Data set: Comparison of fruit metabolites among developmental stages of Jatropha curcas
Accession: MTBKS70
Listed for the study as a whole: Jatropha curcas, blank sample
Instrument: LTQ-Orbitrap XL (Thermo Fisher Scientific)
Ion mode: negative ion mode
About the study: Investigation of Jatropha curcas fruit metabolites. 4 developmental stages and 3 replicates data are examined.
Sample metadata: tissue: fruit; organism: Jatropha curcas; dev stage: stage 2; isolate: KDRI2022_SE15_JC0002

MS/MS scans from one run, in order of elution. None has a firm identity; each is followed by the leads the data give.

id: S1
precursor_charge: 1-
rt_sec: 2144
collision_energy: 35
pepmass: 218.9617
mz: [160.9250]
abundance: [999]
Ion formula C8H5Cl2O3-; adduct and structure open. A better scan would help confirm this. Some main peaks are unassigned, so the spectrum may be mixed.

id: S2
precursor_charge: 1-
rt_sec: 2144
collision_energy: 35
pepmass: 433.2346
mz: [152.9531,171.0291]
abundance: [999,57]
Ion formula probably C21H38O7P-. A better scan would help confirm this. Some main peaks are unassigned, so the spectrum may be mixed.

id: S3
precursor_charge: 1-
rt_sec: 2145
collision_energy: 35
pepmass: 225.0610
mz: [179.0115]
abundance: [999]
Ion formula probably C7H13O8-. A better scan would help confirm this. Some main peaks are unassigned, so the spectrum may be mixed.

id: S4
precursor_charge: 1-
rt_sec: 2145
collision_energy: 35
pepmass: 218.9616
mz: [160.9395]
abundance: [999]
Ion formula probably C8H5Cl2O3-. A better scan would help confirm this. Some main peaks are unassigned, so the spectrum may be mixed.

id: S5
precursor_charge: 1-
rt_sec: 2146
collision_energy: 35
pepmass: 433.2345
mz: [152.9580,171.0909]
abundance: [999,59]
Tentatively the lipid LPA 18:2 (C21H39O7P, [M-H]-). A better scan would help confirm this. (p = 0.67).
Peak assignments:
  m/z 152.9580 C2H2O6P-

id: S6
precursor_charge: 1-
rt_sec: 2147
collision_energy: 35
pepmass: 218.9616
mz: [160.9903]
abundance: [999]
Ion formula C8H5Cl2O3-; adduct and structure open. A better scan would help confirm this. Some main peaks are unassigned, so the spectrum may be mixed.

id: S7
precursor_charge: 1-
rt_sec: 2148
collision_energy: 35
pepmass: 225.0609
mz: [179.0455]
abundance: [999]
Ion formula probably C7H13O8-. A better scan would help confirm this. Some main peaks are unassigned, so the spectrum may be mixed.

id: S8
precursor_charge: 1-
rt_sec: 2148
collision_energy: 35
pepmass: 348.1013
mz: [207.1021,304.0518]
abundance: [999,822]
Tentatively Ampicillin, CC1(C)SC2C(NC(=O)C(N)c3ccccc3)C(=O)N2C1C(=O)O or a related isomer (C16H19N3O4S, [M-H]-). A better scan would help confirm this. (p = 0.56).
Peak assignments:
  m/z 207.1021 C12H15O3-
Chance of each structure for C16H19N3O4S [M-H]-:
  Ampicillin, CC1(C)SC2C(NC(=O)C(N)c3ccccc3)C(=O)N2C1C(=O)O 56%
  CC1(C)SC2CN(NC(=O)Cc3ccccc3)C(=O)N2C1C(=O)O 6%
  Penicillin T, CC1(C)SC2C(NC(=O)Cc3ccc(N)cc3)C(=O)N2C1C(=O)O 6%
  cephradine, CC1=C(C(=O)O)N2C(=O)C(NC(=O)C(N)C3=CCC=CC3)C2SC1 4%
  none of these 28%

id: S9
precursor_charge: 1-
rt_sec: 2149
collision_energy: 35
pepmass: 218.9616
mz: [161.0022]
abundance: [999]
Ion formula probably C8H5Cl2O3-. Some main peaks are unassigned, so the spectrum may be mixed.

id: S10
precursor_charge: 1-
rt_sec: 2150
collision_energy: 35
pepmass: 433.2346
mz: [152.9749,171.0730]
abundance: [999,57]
Tentatively the lipid LPA 18:2 (C21H39O7P, [M-H]-). A better scan would help confirm this. (p = 0.67)

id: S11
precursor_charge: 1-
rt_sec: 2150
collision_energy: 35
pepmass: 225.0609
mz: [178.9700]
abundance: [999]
Ion formula probably C7H13O8-. A better scan would help confirm this. Some main peaks are unassigned, so the spectrum may be mixed.

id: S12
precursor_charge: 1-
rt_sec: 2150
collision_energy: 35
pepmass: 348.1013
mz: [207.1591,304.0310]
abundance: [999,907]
Ion formula probably C16H18N3O4S-. A better scan would help confirm this. Some main peaks are unassigned, so the spectrum may be mixed.

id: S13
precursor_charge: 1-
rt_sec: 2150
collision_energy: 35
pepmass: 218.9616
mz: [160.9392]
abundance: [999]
Ion formula probably C8H5Cl2O3-. Some main peaks are unassigned, so the spectrum may be mixed.

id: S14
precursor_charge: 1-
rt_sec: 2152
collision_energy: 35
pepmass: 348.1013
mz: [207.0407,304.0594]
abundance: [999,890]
Tentatively Ampicillin, CC1(C)SC2C(NC(=O)C(N)c3ccccc3)C(=O)N2C1C(=O)O or a related isomer (C16H19N3O4S, [M-H]-). A better scan would help confirm this. (p = 0.56).
Peak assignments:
  m/z 207.0407 C9H7N2O4-
Chance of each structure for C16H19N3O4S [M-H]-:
  Ampicillin, CC1(C)SC2C(NC(=O)C(N)c3ccccc3)C(=O)N2C1C(=O)O 56%
  CC1(C)SC2CN(NC(=O)Cc3ccccc3)C(=O)N2C1C(=O)O 6%
  Penicillin T, CC1(C)SC2C(NC(=O)Cc3ccc(N)cc3)C(=O)N2C1C(=O)O 6%
  cephradine, CC1=C(C(=O)O)N2C(=O)C(NC(=O)C(N)C3=CCC=CC3)C2SC1 4%
  none of these 28%

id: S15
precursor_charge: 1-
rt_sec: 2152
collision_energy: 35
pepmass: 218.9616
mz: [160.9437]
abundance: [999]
Ion formula probably C8H5Cl2O3-. A better scan would help confirm this. Some main peaks are unassigned, so the spectrum may be mixed.

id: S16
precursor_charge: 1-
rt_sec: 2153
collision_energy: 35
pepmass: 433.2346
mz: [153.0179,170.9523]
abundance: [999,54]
Tentatively the lipid LPA 18:2 (C21H39O7P, [M-H]-). A better scan would help confirm this. (p = 0.67).
Peak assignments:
  m/z 153.0179 C7H5O4-

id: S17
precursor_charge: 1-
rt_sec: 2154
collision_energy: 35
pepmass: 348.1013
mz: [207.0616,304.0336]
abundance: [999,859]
Tentatively Ampicillin, CC1(C)SC2C(NC(=O)C(N)c3ccccc3)C(=O)N2C1C(=O)O or a related isomer (C16H19N3O4S, [M-H]-). A better scan would help confirm this. (p = 0.56).
Peak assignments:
  m/z 207.0616 C10H11N2OS-
Chance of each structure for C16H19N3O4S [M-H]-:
  Ampicillin, CC1(C)SC2C(NC(=O)C(N)c3ccccc3)C(=O)N2C1C(=O)O 56%
  CC1(C)SC2CN(NC(=O)Cc3ccccc3)C(=O)N2C1C(=O)O 6%
  Penicillin T, CC1(C)SC2C(NC(=O)Cc3ccc(N)cc3)C(=O)N2C1C(=O)O 6%
  cephradine, CC1=C(C(=O)O)N2C(=O)C(NC(=O)C(N)C3=CCC=CC3)C2SC1 4%
  none of these 28%

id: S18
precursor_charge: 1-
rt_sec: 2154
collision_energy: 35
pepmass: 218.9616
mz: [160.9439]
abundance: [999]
Ion formula probably C8H5Cl2O3-. A better scan would help confirm this. Some main peaks are unassigned, so the spectrum may be mixed.

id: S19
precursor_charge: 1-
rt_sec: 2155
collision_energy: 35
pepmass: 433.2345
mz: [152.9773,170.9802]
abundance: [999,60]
Ion formula probably C21H38O7P-. A better scan would help confirm this. Some main peaks are unassigned, so the spectrum may be mixed.

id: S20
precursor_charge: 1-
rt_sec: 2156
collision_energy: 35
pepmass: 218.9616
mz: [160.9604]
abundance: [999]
[M-H]- of C8H6Cl2O3; best candidate, uncertain: 2,4-Dichlorophenoxyacetic acid, O=C(O)COc1ccc(Cl)cc1Cl. Some main peaks are unassigned, so the spectrum may be mixed.

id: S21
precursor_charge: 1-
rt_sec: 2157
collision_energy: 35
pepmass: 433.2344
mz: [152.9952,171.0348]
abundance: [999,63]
Tentatively the lipid LPA 18:2 (C21H39O7P, [M-H]-). A better scan would help confirm this. (p = 0.67).
Peak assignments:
  m/z 152.9952 C3H6O5P-

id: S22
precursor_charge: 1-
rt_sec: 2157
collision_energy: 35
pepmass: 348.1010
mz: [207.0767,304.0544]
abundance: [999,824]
Tentatively Ampicillin, CC1(C)SC2C(NC(=O)C(N)c3ccccc3)C(=O)N2C1C(=O)O or a related isomer (C16H19N3O4S, [M-H]-). A better scan would help confirm this. (p = 0.56).
Peak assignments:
  m/z 207.0767 C10H11N2O3-
Chance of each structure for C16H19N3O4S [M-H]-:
  Ampicillin, CC1(C)SC2C(NC(=O)C(N)c3ccccc3)C(=O)N2C1C(=O)O 56%
  CC1(C)SC2CN(NC(=O)Cc3ccccc3)C(=O)N2C1C(=O)O 6%
  Penicillin T, CC1(C)SC2C(NC(=O)Cc3ccc(N)cc3)C(=O)N2C1C(=O)O 6%
  cephradine, CC1=C(C(=O)O)N2C(=O)C(NC(=O)C(N)C3=CCC=CC3)C2SC1 4%
  none of these 28%

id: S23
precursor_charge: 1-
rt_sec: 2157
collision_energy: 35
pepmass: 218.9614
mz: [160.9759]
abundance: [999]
Ion formula probably C8H5Cl2O3-. A better scan would help confirm this. Some main peaks are unassigned, so the spectrum may be mixed.

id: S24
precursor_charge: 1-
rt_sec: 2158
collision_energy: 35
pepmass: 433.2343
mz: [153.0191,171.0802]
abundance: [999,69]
Tentatively the lipid LPA 18:2 (C21H39O7P, [M-H]-). A better scan would help confirm this. (p = 0.67).
Peak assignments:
  m/z 153.0191 C7H5O4-

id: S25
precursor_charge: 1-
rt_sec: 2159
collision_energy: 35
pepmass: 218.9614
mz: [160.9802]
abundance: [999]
Ion formula probably C8H5Cl2O3-. A better scan would help confirm this. Some main peaks are unassigned, so the spectrum may be mixed.

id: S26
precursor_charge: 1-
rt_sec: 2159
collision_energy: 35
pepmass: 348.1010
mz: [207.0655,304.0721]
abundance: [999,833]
Tentatively Ampicillin, CC1(C)SC2C(NC(=O)C(N)c3ccccc3)C(=O)N2C1C(=O)O or a related isomer (C16H19N3O4S, [M-H]-). A better scan would help confirm this. (p = 0.56).
Peak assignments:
  m/z 207.0655 C11H11O4-
Chance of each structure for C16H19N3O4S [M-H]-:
  Ampicillin, CC1(C)SC2C(NC(=O)C(N)c3ccccc3)C(=O)N2C1C(=O)O 56%
  CC1(C)SC2CN(NC(=O)Cc3ccccc3)C(=O)N2C1C(=O)O 6%
  Penicillin T, CC1(C)SC2C(NC(=O)Cc3ccc(N)cc3)C(=O)N2C1C(=O)O 6%
  cephradine, CC1=C(C(=O)O)N2C(=O)C(NC(=O)C(N)C3=CCC=CC3)C2SC1 4%
  none of these 28%

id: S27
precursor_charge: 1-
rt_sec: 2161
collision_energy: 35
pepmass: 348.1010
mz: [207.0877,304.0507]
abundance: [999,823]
Ion formula probably C16H18N3O4S-. A better scan would help confirm this. Some main peaks are unassigned, so the spectrum may be mixed.

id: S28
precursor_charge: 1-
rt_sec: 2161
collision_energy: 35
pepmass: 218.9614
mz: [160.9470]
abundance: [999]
Ion formula probably C8H5Cl2O3-. A better scan would help confirm this. Some main peaks are unassigned, so the spectrum may be mixed.

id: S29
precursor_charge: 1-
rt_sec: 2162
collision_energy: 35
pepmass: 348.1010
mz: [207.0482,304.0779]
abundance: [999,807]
Tentatively Ampicillin, CC1(C)SC2C(NC(=O)C(N)c3ccccc3)C(=O)N2C1C(=O)O or a related isomer (C16H19N3O4S, [M-H]-). A better scan would help confirm this. (p = 0.56).
Peak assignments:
  m/z 304.0779 C14H14N3O3S- loss of C2H4O
  m/z 207.0482 C11H11O2S-
Chance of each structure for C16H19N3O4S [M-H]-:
  Ampicillin, CC1(C)SC2C(NC(=O)C(N)c3ccccc3)C(=O)N2C1C(=O)O 56%
  CC1(C)SC2CN(NC(=O)Cc3ccccc3)C(=O)N2C1C(=O)O 6%
  Penicillin T, CC1(C)SC2C(NC(=O)Cc3ccc(N)cc3)C(=O)N2C1C(=O)O 6%
  cephradine, CC1=C(C(=O)O)N2C(=O)C(NC(=O)C(N)C3=CCC=CC3)C2SC1 4%
  none of these 28%

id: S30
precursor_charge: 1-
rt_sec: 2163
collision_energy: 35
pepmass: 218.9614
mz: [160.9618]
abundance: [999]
Ion formula C8H5Cl2O3-; adduct and structure open. A better scan would help confirm this. Some main peaks are unassigned, so the spectrum may be mixed.

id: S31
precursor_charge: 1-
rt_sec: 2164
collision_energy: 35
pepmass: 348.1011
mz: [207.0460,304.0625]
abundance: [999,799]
Tentatively Ampicillin, CC1(C)SC2C(NC(=O)C(N)c3ccccc3)C(=O)N2C1C(=O)O or a related isomer (C16H19N3O4S, [M-H]-). A better scan would help confirm this. (p = 0.56).
Peak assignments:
  m/z 304.0625 C15H14NO4S- loss of CH4N2
Chance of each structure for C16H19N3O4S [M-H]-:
  Ampicillin, CC1(C)SC2C(NC(=O)C(N)c3ccccc3)C(=O)N2C1C(=O)O 56%
  CC1(C)SC2CN(NC(=O)Cc3ccccc3)C(=O)N2C1C(=O)O 6%
  Penicillin T, CC1(C)SC2C(NC(=O)Cc3ccc(N)cc3)C(=O)N2C1C(=O)O 6%
  cephradine, CC1=C(C(=O)O)N2C(=O)C(NC(=O)C(N)C3=CCC=CC3)C2SC1 4%
  none of these 28%

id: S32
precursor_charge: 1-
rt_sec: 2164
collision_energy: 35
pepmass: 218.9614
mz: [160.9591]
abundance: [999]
[M-H]- of C8H6Cl2O3; best candidate, uncertain: 2,4-Dichlorophenoxyacetic acid, O=C(O)COc1ccc(Cl)cc1Cl. Some main peaks are unassigned, so the spectrum may be mixed.

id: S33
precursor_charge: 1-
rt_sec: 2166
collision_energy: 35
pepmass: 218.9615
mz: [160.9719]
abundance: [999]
Ion formula probably C8H5Cl2O3-. Some main peaks are unassigned, so the spectrum may be mixed.

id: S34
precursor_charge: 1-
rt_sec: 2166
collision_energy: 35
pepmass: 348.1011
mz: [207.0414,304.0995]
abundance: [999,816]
Tentatively Ampicillin, CC1(C)SC2C(NC(=O)C(N)c3ccccc3)C(=O)N2C1C(=O)O or a related isomer (C16H19N3O4S, [M-H]-). A better scan would help confirm this. (p = 0.56).
Peak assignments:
  m/z 207.0414 C9H7N2O4-
Chance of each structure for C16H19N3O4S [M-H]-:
  Ampicillin, CC1(C)SC2C(NC(=O)C(N)c3ccccc3)C(=O)N2C1C(=O)O 56%
  CC1(C)SC2CN(NC(=O)Cc3ccccc3)C(=O)N2C1C(=O)O 6%
  Penicillin T, CC1(C)SC2C(NC(=O)Cc3ccc(N)cc3)C(=O)N2C1C(=O)O 6%
  cephradine, CC1=C(C(=O)O)N2C(=O)C(NC(=O)C(N)C3=CCC=CC3)C2SC1 4%
  none of these 28%
